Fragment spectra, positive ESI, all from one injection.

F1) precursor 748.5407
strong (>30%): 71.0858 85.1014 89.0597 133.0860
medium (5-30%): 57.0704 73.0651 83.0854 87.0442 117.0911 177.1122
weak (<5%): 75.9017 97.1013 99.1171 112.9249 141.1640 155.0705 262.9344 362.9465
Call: Tentatively CCCCCCCCCCOCCOCCOCCOCCOCCOCCOCCOCCOCCOCCOCCOCCOCCO or a related isomer (C36H74O14, [M+NH4]+). Confidence 0.61. tR 361 s.
Ranked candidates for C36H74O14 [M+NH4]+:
  CCCCCCCCCCOCCOCCOCCOCCOCCOCCOCCOCCOCCOCCOCCOCCOCCO (61%)
  not listed (39%)
Peak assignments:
  57.0704 C4H9+
  71.0858 C5H11+
  73.0651 C4H9O+
  83.0854 C6H11+
  85.1014 C6H13+
  87.0442 C4H7O2+
  89.0597 C4H9O2+
  117.0911 C6H13O2+
  133.0860 C6H13O3+
  141.1640 C10H21+
  177.1122 C8H17O4+

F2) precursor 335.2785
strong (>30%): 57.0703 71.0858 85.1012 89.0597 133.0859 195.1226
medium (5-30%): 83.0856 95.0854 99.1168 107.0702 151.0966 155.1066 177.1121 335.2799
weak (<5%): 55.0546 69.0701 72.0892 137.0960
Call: Tentatively 2-[2-[2-(2-decoxyethoxy)ethoxy]ethoxy]ethanol, CCCCCCCCCCOCCOCCOCCOCCO or a related isomer (C18H38O5, [M+H]+). Class: Organooxygen compounds. Confidence 0.69. tR 361 s.
Ranked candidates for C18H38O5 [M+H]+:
  2-[2-[2-(2-decoxyethoxy)ethoxy]ethoxy]ethanol, CCCCCCCCCCOCCOCCOCCOCCO (69%)
  not listed (31%)
Peak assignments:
  57.0703 C4H9+
  71.0858 C5H11+
  83.0856 C6H11+
  85.1012 C6H13+
  95.0854 C7H11+
  99.1168 C7H15+
  107.0702 C4H11O3+
  151.0966 C6H15O4+
  155.1066 C9H15O2+
  195.1226 C8H19O5+
  335.2799 C18H39O5+ (precursor)

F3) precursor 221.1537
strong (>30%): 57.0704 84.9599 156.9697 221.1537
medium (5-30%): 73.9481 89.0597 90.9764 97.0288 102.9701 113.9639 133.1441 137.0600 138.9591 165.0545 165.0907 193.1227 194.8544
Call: Best ion formula, uncertain: C14H21O2+. Some main peaks are unassigned, so the spectrum may be mixed. tR 367 s.

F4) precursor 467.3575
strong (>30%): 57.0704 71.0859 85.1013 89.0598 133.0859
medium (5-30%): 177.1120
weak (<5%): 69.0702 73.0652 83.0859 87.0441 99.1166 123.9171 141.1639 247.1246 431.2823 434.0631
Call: Tentatively CCCCCCCCCCOCCOCCOCCOCCOCCOCCOCCO or a related isomer (C24H50O8, [M+H]+). Class: Organooxygen compounds. Confidence 0.56. tR 361 s.
Ranked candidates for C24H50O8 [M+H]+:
  CCCCCCCCCCOCCOCCOCCOCCOCCOCCOCCO (56%)
  not listed (44%)
Peak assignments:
  57.0704 C4H9+
  71.0859 C5H11+
  83.0859 C6H11+
  85.1013 C6H13+
  89.0598 C4H9O2+
  133.0859 C6H13O3+
  177.1120 C8H17O4+

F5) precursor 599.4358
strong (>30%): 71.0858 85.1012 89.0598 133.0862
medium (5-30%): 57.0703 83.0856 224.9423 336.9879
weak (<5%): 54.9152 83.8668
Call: Tentatively CCCCCCCCCCOCCOCCOCCOCCOCCOCCOCCOCCOCCOCCO or a related isomer (C30H62O11, [M+H]+). Class: Organooxygen compounds. Confidence 0.59. tR 363 s.
Ranked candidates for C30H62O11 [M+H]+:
  CCCCCCCCCCOCCOCCOCCOCCOCCOCCOCCOCCOCCOCCO (59%)
  CCCCCCC(CCC)OCCOCCOCCOCCOCCOCCOCCOCCOCCOCCO (3%)
  not listed (38%)
Peak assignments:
  57.0703 C4H9+
  71.0858 C5H11+
  83.0856 C6H11+
  85.1012 C6H13+
  89.0598 C4H9O2+
  133.0862 C6H13O3+

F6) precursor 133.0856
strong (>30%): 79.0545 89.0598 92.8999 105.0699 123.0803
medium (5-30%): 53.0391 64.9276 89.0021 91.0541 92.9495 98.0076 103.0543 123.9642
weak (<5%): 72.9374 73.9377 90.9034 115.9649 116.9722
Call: Composition C6H13O3+; not identified further. This ion alone may not settle the call. tR 365 s.

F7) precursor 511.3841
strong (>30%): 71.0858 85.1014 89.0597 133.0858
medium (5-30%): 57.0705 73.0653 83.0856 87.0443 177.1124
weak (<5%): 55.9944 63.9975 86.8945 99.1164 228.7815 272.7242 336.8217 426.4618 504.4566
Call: Tentatively CCCCCCCCCCOCCOCCOCCOCCOCCOCCOCCOCCO or a related isomer (C26H54O9, [M+H]+). Class: Organooxygen compounds. Confidence 0.61. tR 363 s.
Ranked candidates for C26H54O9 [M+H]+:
  CCCCCCCCCCOCCOCCOCCOCCOCCOCCOCCOCCO (61%)
  not listed (39%)
Peak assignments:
  57.0705 C4H9+
  71.0858 C5H11+
  73.0653 C4H9O+
  83.0856 C6H11+
  85.1014 C6H13+
  87.0443 C4H7O2+
  89.0597 C4H9O2+
  99.1164 C7H15+
  133.0858 C6H13O3+
  177.1124 C8H17O4+

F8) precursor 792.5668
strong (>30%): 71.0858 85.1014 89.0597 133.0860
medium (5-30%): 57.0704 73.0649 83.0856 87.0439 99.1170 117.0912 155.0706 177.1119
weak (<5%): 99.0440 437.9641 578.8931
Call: Tentatively CCCCCCCCCCOCCOCCOCCOCCOCCOCCOCCOCCOCCOCCOCCOCCOCCOCCO or a related isomer (C38H78O15, [M+NH4]+). Class: Organooxygen compounds. Confidence 0.70. tR 364 s.
Ranked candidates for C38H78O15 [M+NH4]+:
  CCCCCCCCCCOCCOCCOCCOCCOCCOCCOCCOCCOCCOCCOCCOCCOCCOCCO (70%)
  not listed (30%)
Peak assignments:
  57.0704 C4H9+
  71.0858 C5H11+
  73.0649 C4H9O+
  83.0856 C6H11+
  85.1014 C6H13+
  87.0439 C4H7O2+
  89.0597 C4H9O2+
  99.1170 C7H15+
  117.0912 C6H13O2+
  133.0860 C6H13O3+
  155.0706 C8H11O3+
  177.1119 C8H17O4+

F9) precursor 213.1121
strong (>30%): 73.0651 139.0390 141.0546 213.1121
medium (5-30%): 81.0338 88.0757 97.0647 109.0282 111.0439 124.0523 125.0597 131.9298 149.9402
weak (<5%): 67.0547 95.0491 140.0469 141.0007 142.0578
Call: Likely formula C11H16O4 ([M+H]+, ion C11H17O4+). Confidence 0.85. tR 369 s.
Peak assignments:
  73.0651 C4H9O+
  81.0338 C5H5O+
  95.0491 C6H7O+
  97.0647 C6H9O+
  109.0282 C6H5O2+
  111.0439 C6H7O2+
  124.0523 C7H8O2+•
  125.0597 C7H9O2+
  139.0390 C7H7O3+
  141.0546 C7H9O3+
  213.1121 C11H17O4+ (precursor)

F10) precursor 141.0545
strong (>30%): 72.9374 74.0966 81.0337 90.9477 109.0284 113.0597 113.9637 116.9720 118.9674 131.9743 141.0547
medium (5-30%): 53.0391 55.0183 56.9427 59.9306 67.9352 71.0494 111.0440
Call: Best ion formula, uncertain: C7H9O3+. This scan alone may not settle the call. Some main peaks are unassigned, so the spectrum may be mixed. tR 369 s.

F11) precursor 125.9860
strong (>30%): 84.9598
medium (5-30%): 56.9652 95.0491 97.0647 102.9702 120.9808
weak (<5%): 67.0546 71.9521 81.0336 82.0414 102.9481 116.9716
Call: Likely calcium adduct ion: CaC3H4NO2+. Confidence 0.65. tR 360 s.

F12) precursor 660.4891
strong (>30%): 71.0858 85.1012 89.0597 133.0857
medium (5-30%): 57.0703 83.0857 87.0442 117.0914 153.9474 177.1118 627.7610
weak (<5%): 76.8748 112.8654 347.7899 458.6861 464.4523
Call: Tentatively CCCCCCCCCCOCCOCCOCCOCCOCCOCCOCCOCCOCCOCCOCCO or a related isomer (C32H66O12, [M+NH4]+). Confidence 0.60. tR 359 s.
Ranked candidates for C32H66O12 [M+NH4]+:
  CCCCCCCCCCOCCOCCOCCOCCOCCOCCOCCOCCOCCOCCOCCO (60%)
  not listed (40%)
Peak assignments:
  57.0703 C4H9+
  71.0858 C5H11+
  83.0857 C6H11+
  85.1012 C6H13+
  87.0442 C4H7O2+
  89.0597 C4H9O2+
  117.0914 C6H13O2+
  133.0857 C6H13O3+
  177.1118 C8H17O4+

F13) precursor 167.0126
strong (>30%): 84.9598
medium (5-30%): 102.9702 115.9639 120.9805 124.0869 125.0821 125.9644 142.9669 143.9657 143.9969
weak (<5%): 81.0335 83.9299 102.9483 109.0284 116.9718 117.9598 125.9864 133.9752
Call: Likely inorganic or metal-containing ion. Confidence 0.80. tR 367 s.

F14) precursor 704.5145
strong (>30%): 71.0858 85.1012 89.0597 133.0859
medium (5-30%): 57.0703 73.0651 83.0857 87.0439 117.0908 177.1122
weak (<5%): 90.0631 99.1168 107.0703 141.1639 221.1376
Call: Tentatively CCCCCCCCCCOCCOCCOCCOCCOCCOCCOCCOCCOCCOCCOCCOCCO or a related isomer (C34H70O13, [M+NH4]+). Class: Organooxygen compounds. Confidence 0.58. tR 361 s.
Ranked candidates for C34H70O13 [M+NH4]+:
  CCCCCCCCCCOCCOCCOCCOCCOCCOCCOCCOCCOCCOCCOCCOCCO (58%)
  not listed (42%)
Peak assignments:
  57.0703 C4H9+
  71.0858 C5H11+
  73.0651 C4H9O+
  83.0857 C6H11+
  85.1012 C6H13+
  87.0439 C4H7O2+
  89.0597 C4H9O2+
  117.0908 C6H13O2+
  133.0859 C6H13O3+
  177.1122 C8H17O4+

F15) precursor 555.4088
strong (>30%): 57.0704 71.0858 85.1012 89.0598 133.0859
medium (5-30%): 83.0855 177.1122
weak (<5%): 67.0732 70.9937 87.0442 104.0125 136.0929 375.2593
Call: Tentatively CCCCCCCCCCOCCOCCOCCOCCOCCOCCOCCOCCOCCO or a related isomer (C28H58O10, [M+H]+). Confidence 0.52. tR 363 s.
Ranked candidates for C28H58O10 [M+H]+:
  CCCCCCCCCCOCCOCCOCCOCCOCCOCCOCCOCCOCCO (52%)
  CC(C)CCCCCCCOCCOCCOCCOCCOCCOCCOCCOCCOCCO (6%)
  not listed (42%)
Peak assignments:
  57.0704 C4H9+
  71.0858 C5H11+
  83.0855 C6H11+
  85.1012 C6H13+
  87.0442 C4H7O2+
  89.0598 C4H9O2+
  133.0859 C6H13O3+
  177.1122 C8H17O4+

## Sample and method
Species: Homo sapiens
MS platform: Q Exactive
Extract: 80% methanol
Material: saliva
Time: waking
Dataset: SEED - Saliva Dataset
MassIVE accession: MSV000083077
